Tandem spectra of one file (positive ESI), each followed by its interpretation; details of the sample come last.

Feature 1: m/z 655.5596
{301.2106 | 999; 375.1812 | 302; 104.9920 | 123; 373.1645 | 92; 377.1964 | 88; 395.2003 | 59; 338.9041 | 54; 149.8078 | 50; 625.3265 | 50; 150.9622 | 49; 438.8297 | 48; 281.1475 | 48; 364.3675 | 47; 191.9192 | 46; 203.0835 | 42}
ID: Ion formula probably C38H75N2O6+. A better scan would help confirm this. (p = 0.74). RT 8.7 min.
Assigned peaks: 301.2106 C15H29N2O4+

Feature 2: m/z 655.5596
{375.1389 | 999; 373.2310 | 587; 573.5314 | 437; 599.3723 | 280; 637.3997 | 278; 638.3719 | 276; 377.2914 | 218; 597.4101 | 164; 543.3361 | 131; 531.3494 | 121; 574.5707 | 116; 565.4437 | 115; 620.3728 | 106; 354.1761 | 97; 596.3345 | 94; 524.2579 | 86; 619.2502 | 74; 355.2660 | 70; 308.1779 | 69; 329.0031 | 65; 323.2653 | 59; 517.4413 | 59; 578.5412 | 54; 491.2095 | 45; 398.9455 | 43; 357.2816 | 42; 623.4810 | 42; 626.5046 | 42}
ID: Ion formula probably C38H75N2O6+. A better scan would help confirm this. RT 8.7 min.

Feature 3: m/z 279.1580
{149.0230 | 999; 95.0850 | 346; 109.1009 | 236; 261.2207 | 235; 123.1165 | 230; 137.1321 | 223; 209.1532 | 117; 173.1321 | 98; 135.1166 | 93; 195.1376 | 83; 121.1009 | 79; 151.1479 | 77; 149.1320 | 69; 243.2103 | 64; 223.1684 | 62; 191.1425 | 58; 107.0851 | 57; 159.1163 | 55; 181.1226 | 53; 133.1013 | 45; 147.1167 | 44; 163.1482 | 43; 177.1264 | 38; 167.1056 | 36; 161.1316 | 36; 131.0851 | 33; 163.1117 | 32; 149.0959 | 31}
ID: C16H23O4+; most likely C16H22O4 as [M+H]+. No structure assigned. (p = 0.98). RT 8.8 min.
Assigned peaks: 223.1684 C14H23O2+ loss of C2O2 | 209.1532 C13H21O2+ loss of C3H2O2 | 195.1376 C12H19O2+ loss of C4H4O2 | 191.1425 C13H19O+ loss of C3H4O3 | 181.1226 C11H17O2+ loss of C5H6O2 | 173.1321 C13H17+ | 163.1482 C12H19+ | 159.1163 C12H15+ | 151.1479 C11H19+ | 149.1320 C11H17+ | 149.0230 C8H5O3+ | 147.1167 C11H15+ | 137.1321 C10H17+ | 135.1166 C10H15+ | 133.1013 C10H13+ | 123.1165 C9H15+ | 121.1009 C9H13+ | 109.1009 C8H13+ | 107.0851 C8H11+ | 95.0850 C7H11+
Chance of each structure for C16H22O4 [M+H]+: 30% Dibutyl phthalate, CCCCOC(=O)c1ccccc1C(=O)OCCCC | 10% Diisobutyl phthalate, CC(C)COC(=O)c1ccccc1C(=O)OCC(C)C | 4% MEHP, CCCCC(CC)COC(=O)c1ccccc1C(=O)O | 56% none of these

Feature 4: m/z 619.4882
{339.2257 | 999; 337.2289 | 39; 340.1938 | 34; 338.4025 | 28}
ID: Ion formula probably C36H68NaO6+. A better scan would help confirm this. Much of the strong signal is not assigned to this ion. RT 8.9 min.

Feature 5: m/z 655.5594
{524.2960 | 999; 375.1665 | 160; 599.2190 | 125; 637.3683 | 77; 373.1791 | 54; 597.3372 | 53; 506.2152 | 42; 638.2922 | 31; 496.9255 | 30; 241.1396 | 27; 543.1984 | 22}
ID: Ion formula probably C38H75N2O6+. A better scan would help confirm this. Much of the strong signal is not assigned to this ion. RT 8.9 min.

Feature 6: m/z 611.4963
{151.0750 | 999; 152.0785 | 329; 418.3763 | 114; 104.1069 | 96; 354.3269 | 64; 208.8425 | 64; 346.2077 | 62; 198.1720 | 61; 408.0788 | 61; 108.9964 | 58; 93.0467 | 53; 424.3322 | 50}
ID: Low-mass fragments fit 104.1069 C5H14NO+. Tentative formulas, best first: C35H67N2O6+ (score 0.27, explains 65%). RT 9.0 min.

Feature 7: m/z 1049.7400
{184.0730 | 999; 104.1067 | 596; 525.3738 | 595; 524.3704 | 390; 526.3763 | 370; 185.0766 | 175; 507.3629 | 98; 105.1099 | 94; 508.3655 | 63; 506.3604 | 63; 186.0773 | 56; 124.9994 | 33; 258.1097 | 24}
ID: Ion formula probably C52H109N2O14P2+. What was isolated is the M+2 isotope of that ion. (p = 0.58). RT 9.0 min.

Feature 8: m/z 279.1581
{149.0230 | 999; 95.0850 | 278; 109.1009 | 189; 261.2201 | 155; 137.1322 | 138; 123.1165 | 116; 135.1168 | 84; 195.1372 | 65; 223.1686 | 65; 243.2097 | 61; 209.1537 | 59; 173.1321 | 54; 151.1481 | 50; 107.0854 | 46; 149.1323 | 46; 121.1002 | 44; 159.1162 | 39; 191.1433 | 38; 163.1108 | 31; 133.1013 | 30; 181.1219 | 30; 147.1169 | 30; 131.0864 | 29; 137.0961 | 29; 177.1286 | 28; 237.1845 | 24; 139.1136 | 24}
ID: C16H23O4+; most likely C16H22O4 as [M+H]+. No structure assigned. Class: Benzene and substituted derivatives. A better scan would help confirm this. (p = 0.91). RT 9.1 min.
Assigned peaks: 223.1686 C14H23O2+ loss of C2O2 | 209.1537 C13H21O2+ loss of C3H2O2 | 195.1372 C12H19O2+ loss of C4H4O2 | 173.1321 C13H17+ | 151.1481 C11H19+ | 149.1323 C11H17+ | 149.0230 C8H5O3+ | 137.1322 C10H17+ | 135.1168 C10H15+ | 123.1165 C9H15+ | 121.1002 C9H13+ | 109.1009 C8H13+ | 107.0854 C8H11+ | 95.0850 C7H11+
Chance of each structure for C16H22O4 [M+H]+: 30% Dibutyl phthalate, CCCCOC(=O)c1ccccc1C(=O)OCCCC | 6% Diisobutyl phthalate, CC(C)COC(=O)c1ccccc1C(=O)OCC(C)C | 5% MEHP, CCCCC(CC)COC(=O)c1ccccc1C(=O)O | 5% Octyl hydrogen phthalate, CCCCCCCCOC(=O)c1ccccc1C(=O)O | 54% none of these

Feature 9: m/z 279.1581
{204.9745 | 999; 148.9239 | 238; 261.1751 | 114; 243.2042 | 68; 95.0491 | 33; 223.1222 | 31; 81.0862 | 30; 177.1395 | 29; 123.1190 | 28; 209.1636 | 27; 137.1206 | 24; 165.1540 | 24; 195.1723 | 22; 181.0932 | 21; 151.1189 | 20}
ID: Ion formula probably C16H23O4+. A better scan would help confirm this. Much of the strong signal is not assigned to this ion. RT 9.2 min.

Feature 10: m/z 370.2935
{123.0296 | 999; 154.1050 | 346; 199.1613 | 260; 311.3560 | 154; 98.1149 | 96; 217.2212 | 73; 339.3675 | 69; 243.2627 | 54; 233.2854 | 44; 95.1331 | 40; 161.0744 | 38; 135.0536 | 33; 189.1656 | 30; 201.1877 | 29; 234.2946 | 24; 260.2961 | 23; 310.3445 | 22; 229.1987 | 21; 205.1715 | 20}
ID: Ion formula probably C21H40NO4+. A better scan would help confirm this. Much of the strong signal is not assigned to this ion. RT 9.3 min.

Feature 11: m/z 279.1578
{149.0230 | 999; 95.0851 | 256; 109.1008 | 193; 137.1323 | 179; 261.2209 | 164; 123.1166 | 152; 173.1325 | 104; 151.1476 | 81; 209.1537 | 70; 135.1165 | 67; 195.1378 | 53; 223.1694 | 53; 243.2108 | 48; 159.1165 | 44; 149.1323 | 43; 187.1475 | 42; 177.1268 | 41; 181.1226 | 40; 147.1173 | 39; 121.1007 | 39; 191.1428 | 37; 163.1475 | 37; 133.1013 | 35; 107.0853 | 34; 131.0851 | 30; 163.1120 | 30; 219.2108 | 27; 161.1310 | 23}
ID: C16H23O4+; most likely C16H22O4 as [M+H]+. No structure assigned. Class: Benzene and substituted derivatives. (p = 0.98). RT 9.3 min.
Assigned peaks: 223.1694 C14H23O2+ loss of C2O2 | 209.1537 C13H21O2+ loss of C3H2O2 | 195.1378 C12H19O2+ loss of C4H4O2 | 187.1475 C14H19+ loss of C2H4O4 | 177.1268 C12H17O+ | 173.1325 C13H17+ | 159.1165 C12H15+ | 151.1476 C11H19+ | 149.1323 C11H17+ | 149.0230 C8H5O3+ | 137.1323 C10H17+ | 135.1165 C10H15+ | 123.1166 C9H15+ | 109.1008 C8H13+ | 95.0851 C7H11+
Chance of each structure for C16H22O4 [M+H]+: 30% Dibutyl phthalate, CCCCOC(=O)c1ccccc1C(=O)OCCCC | 10% Diisobutyl phthalate, CC(C)COC(=O)c1ccccc1C(=O)OCC(C)C | 4% MEHP, CCCCC(CC)COC(=O)c1ccccc1C(=O)O | 56% none of these

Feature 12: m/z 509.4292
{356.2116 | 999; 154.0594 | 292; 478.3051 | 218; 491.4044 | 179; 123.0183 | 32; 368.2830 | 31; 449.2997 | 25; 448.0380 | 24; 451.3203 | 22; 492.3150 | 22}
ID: Ion formula probably C30H57N2O4+. A better scan would help confirm this. RT 9.4 min.

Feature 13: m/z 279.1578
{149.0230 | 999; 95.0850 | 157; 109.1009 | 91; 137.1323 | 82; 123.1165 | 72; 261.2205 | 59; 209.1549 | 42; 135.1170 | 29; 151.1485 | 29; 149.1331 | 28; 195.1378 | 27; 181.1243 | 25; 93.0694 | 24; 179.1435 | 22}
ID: C16H23O4+; most likely C16H22O4 as [M+H]+. No structure assigned. (p = 0.98). RT 9.5 min.
Assigned peaks: 149.0230 C8H5O3+ | 137.1323 C10H17+ | 123.1165 C9H15+ | 109.1009 C8H13+ | 95.0850 C7H11+
Chance of each structure for C16H22O4 [M+H]+: 30% Dibutyl phthalate, CCCCOC(=O)c1ccccc1C(=O)OCCCC | 10% Diisobutyl phthalate, CC(C)COC(=O)c1ccccc1C(=O)OCC(C)C | 4% MEHP, CCCCC(CC)COC(=O)c1ccccc1C(=O)O | 56% none of these

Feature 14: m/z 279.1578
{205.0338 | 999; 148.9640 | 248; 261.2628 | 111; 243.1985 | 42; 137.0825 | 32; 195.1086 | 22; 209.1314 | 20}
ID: The ion is C16H23O4+. A better scan would help confirm this. Much of the strong signal is not assigned to this ion. RT 9.5 min.

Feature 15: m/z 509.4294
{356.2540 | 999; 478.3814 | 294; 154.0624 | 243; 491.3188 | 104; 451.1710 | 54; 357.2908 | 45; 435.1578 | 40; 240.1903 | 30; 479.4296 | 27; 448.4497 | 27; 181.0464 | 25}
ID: Ion formula probably C30H57N2O4+. A better scan would help confirm this. RT 9.6 min.

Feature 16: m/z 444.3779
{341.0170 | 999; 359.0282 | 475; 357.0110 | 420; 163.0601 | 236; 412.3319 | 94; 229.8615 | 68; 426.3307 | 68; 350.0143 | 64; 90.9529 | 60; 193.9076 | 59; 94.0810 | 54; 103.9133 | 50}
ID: Likely siloxane background ion. (p = 0.95). RT 9.6 min.

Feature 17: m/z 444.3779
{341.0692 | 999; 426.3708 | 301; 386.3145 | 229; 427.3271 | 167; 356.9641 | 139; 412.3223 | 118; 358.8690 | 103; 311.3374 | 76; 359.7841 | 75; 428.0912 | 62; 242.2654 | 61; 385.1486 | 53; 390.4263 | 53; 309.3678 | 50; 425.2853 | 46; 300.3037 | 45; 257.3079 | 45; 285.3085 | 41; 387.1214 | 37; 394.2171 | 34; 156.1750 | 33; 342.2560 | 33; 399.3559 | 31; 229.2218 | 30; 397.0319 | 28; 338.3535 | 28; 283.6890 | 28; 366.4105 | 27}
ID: Ion formula probably C24H50N3O4+. A better scan would help confirm this. Much of the strong signal is not assigned to this ion. RT 9.6 min.

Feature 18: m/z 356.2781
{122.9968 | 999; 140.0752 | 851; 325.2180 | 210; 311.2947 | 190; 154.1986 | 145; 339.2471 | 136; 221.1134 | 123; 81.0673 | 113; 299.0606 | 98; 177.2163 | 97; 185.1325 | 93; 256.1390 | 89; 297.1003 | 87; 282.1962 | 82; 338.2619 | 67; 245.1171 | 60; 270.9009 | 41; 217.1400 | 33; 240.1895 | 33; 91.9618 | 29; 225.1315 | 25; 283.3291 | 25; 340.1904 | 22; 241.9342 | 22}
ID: Ion formula probably C20H38NO4+. Much of the strong signal is not assigned to this ion. RT 9.6 min.

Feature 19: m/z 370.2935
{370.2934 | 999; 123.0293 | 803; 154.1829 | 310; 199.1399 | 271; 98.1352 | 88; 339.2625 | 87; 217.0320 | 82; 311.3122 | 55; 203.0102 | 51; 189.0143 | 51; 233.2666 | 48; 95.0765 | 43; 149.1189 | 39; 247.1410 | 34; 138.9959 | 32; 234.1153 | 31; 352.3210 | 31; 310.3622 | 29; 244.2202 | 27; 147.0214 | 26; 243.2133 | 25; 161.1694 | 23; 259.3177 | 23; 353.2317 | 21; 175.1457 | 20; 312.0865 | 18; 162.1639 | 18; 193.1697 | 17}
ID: Ion formula probably C21H40NO4+. A better scan would help confirm this. Much of the strong signal is not assigned to this ion. RT 9.7 min.

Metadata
Sample origin: Homo sapiens
MS platform: LTQ Velos ETD
Preparation in this study: Plasma extracted with MPLEx (chloroform/methanol 2:1); lipids analysed by UPLC CSH column, ESI positive mode, Velos-ETD Orbitrap with HCD/CID fragmentation.
This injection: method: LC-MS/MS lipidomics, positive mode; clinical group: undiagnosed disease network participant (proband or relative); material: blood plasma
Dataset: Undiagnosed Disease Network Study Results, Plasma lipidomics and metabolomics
